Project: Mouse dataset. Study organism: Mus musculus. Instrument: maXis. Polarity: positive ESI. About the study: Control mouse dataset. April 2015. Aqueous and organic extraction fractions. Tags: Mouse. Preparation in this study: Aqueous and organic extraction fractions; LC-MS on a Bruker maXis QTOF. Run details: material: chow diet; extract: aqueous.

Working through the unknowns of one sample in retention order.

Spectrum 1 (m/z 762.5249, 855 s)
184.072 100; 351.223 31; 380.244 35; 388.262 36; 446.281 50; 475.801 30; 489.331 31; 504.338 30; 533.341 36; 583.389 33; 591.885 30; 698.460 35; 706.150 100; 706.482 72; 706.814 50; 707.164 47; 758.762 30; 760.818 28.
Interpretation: Tentative composition C40H77NO10P+.

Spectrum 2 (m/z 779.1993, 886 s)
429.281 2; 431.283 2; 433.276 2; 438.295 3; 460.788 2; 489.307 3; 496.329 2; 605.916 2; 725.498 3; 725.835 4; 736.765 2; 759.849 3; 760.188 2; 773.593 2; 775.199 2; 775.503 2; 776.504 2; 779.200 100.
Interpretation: Tentative composition C33H40NaO20+.

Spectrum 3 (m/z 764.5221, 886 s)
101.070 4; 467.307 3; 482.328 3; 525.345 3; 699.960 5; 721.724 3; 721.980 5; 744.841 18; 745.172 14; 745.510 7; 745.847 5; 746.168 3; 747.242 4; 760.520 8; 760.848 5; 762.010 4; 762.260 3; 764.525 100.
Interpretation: Tentative composition C43H75NO8P+. A better scan would help confirm this.

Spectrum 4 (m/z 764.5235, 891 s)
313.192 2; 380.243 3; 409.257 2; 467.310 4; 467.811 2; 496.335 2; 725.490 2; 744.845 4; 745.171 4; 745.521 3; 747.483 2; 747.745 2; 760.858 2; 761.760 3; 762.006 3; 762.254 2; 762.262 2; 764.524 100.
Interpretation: Tentative composition C43H75NO8P+. A better scan would help confirm this.

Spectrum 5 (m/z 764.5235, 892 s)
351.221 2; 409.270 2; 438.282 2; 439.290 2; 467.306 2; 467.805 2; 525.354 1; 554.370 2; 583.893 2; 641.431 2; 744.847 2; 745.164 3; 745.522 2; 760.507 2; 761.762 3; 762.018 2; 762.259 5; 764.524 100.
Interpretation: Tentative composition C43H75NO8P+. A better scan would help confirm this.

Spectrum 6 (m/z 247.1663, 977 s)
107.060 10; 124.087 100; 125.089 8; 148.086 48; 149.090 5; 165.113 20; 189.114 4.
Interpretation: Tentative composition C12H19N6+.
Peak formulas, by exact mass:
  m/z 107.060 C6H7N2+
  m/z 124.087 C6H10N3+
  m/z 148.086 C8H10N3+ (loss of C4H9N3)
  m/z 165.113 C8H13N4+ (loss of C4H6N2)
  m/z 189.114 C10H13N4+ (loss of C2H6N2)

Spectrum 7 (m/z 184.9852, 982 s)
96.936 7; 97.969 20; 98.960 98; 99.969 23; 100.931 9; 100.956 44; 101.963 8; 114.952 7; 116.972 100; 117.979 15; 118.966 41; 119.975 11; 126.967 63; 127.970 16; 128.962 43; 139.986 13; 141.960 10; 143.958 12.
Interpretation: Likely inorganic or metal-containing ion. A better scan would help confirm this.
